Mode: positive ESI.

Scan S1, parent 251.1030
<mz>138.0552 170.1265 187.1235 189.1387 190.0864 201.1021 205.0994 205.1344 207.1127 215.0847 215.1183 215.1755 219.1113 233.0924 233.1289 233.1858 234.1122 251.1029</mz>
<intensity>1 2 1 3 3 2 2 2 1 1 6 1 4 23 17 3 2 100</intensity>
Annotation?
The ion is C12H15N2O4+. RT = 137 s

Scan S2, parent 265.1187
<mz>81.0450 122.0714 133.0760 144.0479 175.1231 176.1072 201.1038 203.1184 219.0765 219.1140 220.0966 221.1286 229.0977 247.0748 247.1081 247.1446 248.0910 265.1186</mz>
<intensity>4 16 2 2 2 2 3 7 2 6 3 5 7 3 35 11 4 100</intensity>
<ann>"C4H5N2+" "" "C8H9N2+" "" "C11H15N2+ (C2H2O4 lost)" "C11H14NO+ (C2H3NO3 lost)" "" "C12H15N2O+ (CH2O3 lost)" "C11H11N2O3+ (C2H6O lost)" "" "C12H14NO3+ (CH3NO lost)" "C12H17N2O2+ (CO2 lost)" "C13H13N2O2+ (2 H2O lost)" "" "C13H15N2O3+ (H2O lost)" "" "C13H14NO4+ (NH3 lost)" "C13H17N2O4+ (precursor)"</ann>
Identity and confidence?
Best ion formula, uncertain: C13H17N2O4+. Confidence 0.75. RT = 141 s

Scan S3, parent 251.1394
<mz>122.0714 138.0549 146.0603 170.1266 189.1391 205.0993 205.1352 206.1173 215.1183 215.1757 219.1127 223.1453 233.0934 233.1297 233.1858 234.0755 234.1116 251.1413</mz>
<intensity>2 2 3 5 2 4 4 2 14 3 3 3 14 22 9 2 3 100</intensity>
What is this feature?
Precursor loses H2O to 233.1297, CH4O to 219.1127, 2 H2O to 215.1183, CH2O2 to 205.1352. By mass alone: 138.0549 C7H8NO2+. Formula: undetermined. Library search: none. RT = 141 s

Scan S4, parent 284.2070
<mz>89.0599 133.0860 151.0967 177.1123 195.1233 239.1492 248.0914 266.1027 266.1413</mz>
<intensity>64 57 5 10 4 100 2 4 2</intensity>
<ann>"C4H9O2+" "C6H13O3+" "C6H15O4+" "" "C8H19O5+ (C4H11NO lost)" "C10H23O6+ (C2H7N lost)" "" "" ""</ann>
What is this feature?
[M+NH4]+ of C12H26O6; best candidate, uncertain: 3,6,9,12,15-Pentaoxaheptadecan-1-ol, CCOCCOCCOCCOCCOCCO. Confidence 0.54. RT = 142 s.
Ranked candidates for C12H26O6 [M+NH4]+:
- 54% 3,6,9,12,15-Pentaoxaheptadecan-1-ol, CCOCCOCCOCCOCCOCCO
- 46% not listed

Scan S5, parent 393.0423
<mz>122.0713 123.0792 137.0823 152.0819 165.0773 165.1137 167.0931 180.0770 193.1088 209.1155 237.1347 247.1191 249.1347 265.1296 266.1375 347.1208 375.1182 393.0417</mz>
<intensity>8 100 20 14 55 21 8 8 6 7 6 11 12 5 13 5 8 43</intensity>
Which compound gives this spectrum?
By mass alone: 167.0931 C7H11N4O+, 165.1137 C8H13N4+, 152.0819 C7H10N3O+, 137.0823 C6H9N4+, 122.0713 C6H8N3+. Formula: undetermined. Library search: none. RT = 144 s

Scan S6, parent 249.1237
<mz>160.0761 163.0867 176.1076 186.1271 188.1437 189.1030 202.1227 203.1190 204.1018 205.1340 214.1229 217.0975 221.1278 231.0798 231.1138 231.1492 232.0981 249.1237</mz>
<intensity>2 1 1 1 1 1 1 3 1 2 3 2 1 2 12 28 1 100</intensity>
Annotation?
The ion is C13H17N2O3+. RT = 147 s

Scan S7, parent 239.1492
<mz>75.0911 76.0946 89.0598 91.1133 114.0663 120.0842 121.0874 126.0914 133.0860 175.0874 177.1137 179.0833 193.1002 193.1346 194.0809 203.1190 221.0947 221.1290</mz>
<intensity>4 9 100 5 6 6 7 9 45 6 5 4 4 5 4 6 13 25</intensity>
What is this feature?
By mass alone: 133.0860 C6H13O3+, 126.0914 C7H12NO+, 114.0663 C4H8N3O+, 89.0598 C4H9O2+. Often a marker: 133.0860 (polyethylene glycol unit), 89.0598 (polyethylene glycol unit); isomers are possible. Candidate ion formulas, none certain: C10H23O6+ (30% of fragment height). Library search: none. RT = 151 s

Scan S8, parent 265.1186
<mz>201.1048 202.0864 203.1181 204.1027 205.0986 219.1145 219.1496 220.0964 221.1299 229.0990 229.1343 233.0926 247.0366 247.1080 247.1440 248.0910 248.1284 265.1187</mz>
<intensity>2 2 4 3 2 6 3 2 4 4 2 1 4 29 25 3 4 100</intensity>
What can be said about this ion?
Best ion formula, uncertain: C13H17N2O4+. This scan alone may not settle the call. RT = 154 s

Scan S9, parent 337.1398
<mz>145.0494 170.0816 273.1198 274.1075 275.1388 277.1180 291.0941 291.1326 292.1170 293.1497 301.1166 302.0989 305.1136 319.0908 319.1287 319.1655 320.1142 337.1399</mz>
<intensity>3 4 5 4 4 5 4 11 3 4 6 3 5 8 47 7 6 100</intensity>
<ann>"C6H9O4+" "C8H12NO3+" "" "C15H16NO4+ (CH5NO2 lost)" "C15H19N2O3+ (CH2O3 lost)" "C14H17N2O4+ (C2H4O2 lost)" "" "" "" "C15H21N2O4+ (CO2 lost)" "" "" "C15H17N2O5+ (CH4O lost)" "" "C16H19N2O5+ (H2O lost)" "" "" "C16H21N2O6+ (precursor)"</ann>
Best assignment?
Best ion formula, uncertain: C16H21N2O6+. Confidence 0.85. RT = 155 s

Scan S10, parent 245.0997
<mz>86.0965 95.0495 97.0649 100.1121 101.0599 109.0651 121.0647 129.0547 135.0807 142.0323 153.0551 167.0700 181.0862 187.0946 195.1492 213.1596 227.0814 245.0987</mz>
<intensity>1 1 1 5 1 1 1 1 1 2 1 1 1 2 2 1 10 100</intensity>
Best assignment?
By mass alone: 135.0807 C9H11O+, 121.0647 C8H9O+, 109.0651 C7H9O+, 101.0599 C5H9O2+, 95.0495 C6H7O+, 86.0965 C5H12N+. Formula: undetermined. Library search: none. RT = 156 s

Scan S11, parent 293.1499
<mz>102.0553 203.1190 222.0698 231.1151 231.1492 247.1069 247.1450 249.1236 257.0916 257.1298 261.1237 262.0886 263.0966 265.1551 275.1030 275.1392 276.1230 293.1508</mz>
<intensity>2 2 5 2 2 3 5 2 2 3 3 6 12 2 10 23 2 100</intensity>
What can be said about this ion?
The ion is C15H21N2O4+. Possibly formed in the source. RT = 158 s

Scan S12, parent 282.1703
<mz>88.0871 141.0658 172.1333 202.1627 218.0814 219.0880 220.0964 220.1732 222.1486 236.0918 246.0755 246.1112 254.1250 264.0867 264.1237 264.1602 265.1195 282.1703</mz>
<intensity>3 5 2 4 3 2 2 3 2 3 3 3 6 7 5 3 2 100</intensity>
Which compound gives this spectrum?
Best ion formula, uncertain: C15H24NO4+. This scan alone may not settle the call. RT = 164 s

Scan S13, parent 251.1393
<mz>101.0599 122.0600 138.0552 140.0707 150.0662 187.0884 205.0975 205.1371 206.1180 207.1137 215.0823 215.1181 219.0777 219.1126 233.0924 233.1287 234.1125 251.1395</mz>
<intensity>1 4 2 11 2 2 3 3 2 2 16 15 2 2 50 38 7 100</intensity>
<ann>"" "C7H8NO+" "" "C7H10NO2+" "" "" "C11H13N2O2+ (C2H6O lost)" "" "C12H16NO2+ (CH3NO lost)" "" "" "C13H15N2O+ (2 H2O lost)" "" "C12H15N2O2+ (CH4O lost)" "" "C13H17N2O2+ (H2O lost)" "C13H16NO3+ (NH3 lost)" "C13H19N2O3+ (precursor)"</ann>
What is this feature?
Likely formula C13H18N2O3 ([M+H]+, ion C13H19N2O3+). Confidence 0.77. RT = 166 s

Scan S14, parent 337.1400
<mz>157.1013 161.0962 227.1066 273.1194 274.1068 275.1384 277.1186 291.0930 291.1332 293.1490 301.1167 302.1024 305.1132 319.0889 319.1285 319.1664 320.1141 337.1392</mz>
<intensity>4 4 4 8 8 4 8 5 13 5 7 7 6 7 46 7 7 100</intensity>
<ann>"C12H13+" "C11H13O+" "C15H15O2+" "" "C15H16NO4+ (CH5NO2 lost)" "C15H19N2O3+ (CH2O3 lost)" "C14H17N2O4+ (C2H4O2 lost)" "" "C15H19N2O4+ (CH2O2 lost)" "C15H21N2O4+ (CO2 lost)" "" "C16H16NO5+ (H2O + NH3 lost)" "C15H17N2O5+ (CH4O lost)" "" "C16H19N2O5+ (H2O lost)" "" "" "C16H21N2O6+ (precursor)"</ann>
Identity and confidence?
Best ion formula, uncertain: C16H21N2O6+. Confidence 0.90. RT = 167 s

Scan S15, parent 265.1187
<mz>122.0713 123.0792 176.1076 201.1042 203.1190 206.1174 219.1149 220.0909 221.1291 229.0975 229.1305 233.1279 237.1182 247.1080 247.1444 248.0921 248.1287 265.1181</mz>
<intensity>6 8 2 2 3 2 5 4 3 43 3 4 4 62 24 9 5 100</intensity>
<ann>"" "" "" "" "" "" "" "" "C12H17N2O2+ (CO2 lost)" "C13H13N2O2+ (2 H2O lost)" "" "" "" "C13H15N2O3+ (H2O lost)" "" "C13H14NO4+ (NH3 lost)" "" "C13H17N2O4+ (precursor)"</ann>
Identity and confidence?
Best ion formula, uncertain: C13H17N2O4+. Confidence 0.75. RT = 173 s

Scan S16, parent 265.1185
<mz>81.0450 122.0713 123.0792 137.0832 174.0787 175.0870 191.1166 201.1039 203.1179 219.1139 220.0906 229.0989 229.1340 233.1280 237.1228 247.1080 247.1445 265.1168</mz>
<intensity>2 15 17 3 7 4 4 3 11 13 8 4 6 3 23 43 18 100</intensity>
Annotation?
Precursor loses H2O to 247.1080, CO to 237.1228, CH2O2 to 219.1139. By mass alone: 122.0713 C6H8N3+. Formula: undetermined. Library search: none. RT = 179 s

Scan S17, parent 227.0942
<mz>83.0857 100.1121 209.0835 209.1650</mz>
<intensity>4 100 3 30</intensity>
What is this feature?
By mass alone: 100.1121 C6H14N+. Candidate ion formulas, none certain: C11H16ClN2O+ (62% of fragment height). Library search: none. RT = 179 s

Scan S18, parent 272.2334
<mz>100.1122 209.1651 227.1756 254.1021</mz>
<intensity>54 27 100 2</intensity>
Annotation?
Precursor loses C2H7N to 227.1756. Candidate ion formulas, none certain: C14H30N3O2+ (78% of fragment height). The first would be C14H29N3O2 as [M+H]+. Assuming C14H30N3O2+: fragments: 227.1756 C12H23N2O2+, 209.1651 C12H21N2O+, 100.1122 C6H14N+. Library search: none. RT = 180 s

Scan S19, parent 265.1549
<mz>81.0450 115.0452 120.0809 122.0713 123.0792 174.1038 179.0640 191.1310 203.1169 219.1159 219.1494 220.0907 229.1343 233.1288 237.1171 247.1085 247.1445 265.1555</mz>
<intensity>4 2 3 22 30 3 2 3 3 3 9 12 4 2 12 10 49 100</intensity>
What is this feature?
Best ion formula, uncertain: C14H21N2O3+. RT = 185 s

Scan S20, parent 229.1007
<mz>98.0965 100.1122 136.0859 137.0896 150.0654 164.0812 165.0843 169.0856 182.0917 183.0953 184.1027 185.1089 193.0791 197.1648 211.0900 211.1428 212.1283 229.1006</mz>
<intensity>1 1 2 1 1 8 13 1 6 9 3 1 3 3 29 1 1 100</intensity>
<ann>"" "C6H14N+" "" "" "" "" "" "" "" "C9H15N2S+ (CH2O2 lost)" "" "" "C10H13N2S+ (2 H2O lost)" "" "C10H15N2OS+ (H2O lost)" "" "" "C10H17N2O2S+ (precursor)"</ann>
What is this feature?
Likely formula C10H16N2O2S ([M+H]+, ion C10H17N2O2S+). This scan alone may not settle the call. Confidence 0.80. RT = 186 s

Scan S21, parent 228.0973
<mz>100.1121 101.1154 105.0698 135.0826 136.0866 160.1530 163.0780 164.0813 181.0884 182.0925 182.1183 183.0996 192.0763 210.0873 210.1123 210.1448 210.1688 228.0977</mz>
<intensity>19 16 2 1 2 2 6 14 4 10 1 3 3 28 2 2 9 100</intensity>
<ann>"C6H14N+" "" "C8H9+" "" "C7H10N3+ (C2H4O4 lost)" "" "" "C8H10N3O+ (CH2O2 + H2O lost)" "" "C8H12N3O2+ (CH2O2 lost)" "" "C8H13N3O2+•" "C9H10N3O2+ (2 H2O lost)" "C9H12N3O3+ (H2O lost)" "" "" "" "C9H14N3O4+ (precursor)"</ann>
What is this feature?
Best ion formula, uncertain: C9H14N3O4+. Confidence 0.68. RT = 187 s

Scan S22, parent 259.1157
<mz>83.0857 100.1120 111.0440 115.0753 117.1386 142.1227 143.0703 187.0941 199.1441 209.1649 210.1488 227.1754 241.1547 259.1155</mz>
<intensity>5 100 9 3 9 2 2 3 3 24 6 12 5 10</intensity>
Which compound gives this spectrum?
Best ion formula, uncertain: C10H20NaO6+. Much of the strong signal is not assigned to this ion. RT = 193 s

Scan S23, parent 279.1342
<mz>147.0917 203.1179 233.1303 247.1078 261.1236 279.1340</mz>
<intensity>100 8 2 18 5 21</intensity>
<ann>"C9H11N2+" "C12H15N2O+ (C2H4O3 lost)" "" "C13H15N2O3+ (CH4O lost)" "C14H17N2O3+ (H2O lost)" "C14H19N2O4+ (precursor)"</ann>
Identity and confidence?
[M+H]+ of C14H18N2O4; best candidate, uncertain: alpha-ribazole, Cc1cc2ncn(C3OC(CO)C(O)C3O)c2cc1C. Confidence 0.70. RT = 197 s.
Ranked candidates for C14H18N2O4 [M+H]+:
- 70% alpha-ribazole, Cc1cc2ncn(C3OC(CO)C(O)C3O)c2cc1C
- 30% not listed

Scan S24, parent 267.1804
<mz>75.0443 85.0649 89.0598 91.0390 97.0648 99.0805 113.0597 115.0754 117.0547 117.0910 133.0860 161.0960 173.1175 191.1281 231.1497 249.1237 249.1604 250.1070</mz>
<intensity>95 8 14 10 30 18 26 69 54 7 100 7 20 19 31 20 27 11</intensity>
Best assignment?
Candidate ion formulas, none certain: C12H27O6+ (73% of fragment height). The first would be C12H26O6 as [M+H]+. Assuming C12H27O6+: fragments: 191.1281 C9H19O4+, 173.1175 C9H17O3+, 133.0860 C6H13O3+, 117.0910 C6H13O2+, 117.0547 C5H9O3+, 115.0754 C6H11O2+, 113.0597 C6H9O2+, 99.0805 C6H11O+, 97.0648 C6H9O+, 91.0390 C3H7O3+, 89.0598 C4H9O2+, 85.0649 C5H9O+, 75.0443 C3H7O2+. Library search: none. RT = 204 s

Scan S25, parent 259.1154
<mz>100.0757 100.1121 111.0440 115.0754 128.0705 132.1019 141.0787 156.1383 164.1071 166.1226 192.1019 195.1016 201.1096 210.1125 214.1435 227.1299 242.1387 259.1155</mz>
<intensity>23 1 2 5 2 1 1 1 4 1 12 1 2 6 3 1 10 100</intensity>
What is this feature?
The ion is C10H20NaO6+. This ion alone may not settle the call. RT = 205 s

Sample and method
Source given for the study: environmental samples
Mass spectrometer: Q Exactive
Material: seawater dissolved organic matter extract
Setting: dark incubation experiment
Extract: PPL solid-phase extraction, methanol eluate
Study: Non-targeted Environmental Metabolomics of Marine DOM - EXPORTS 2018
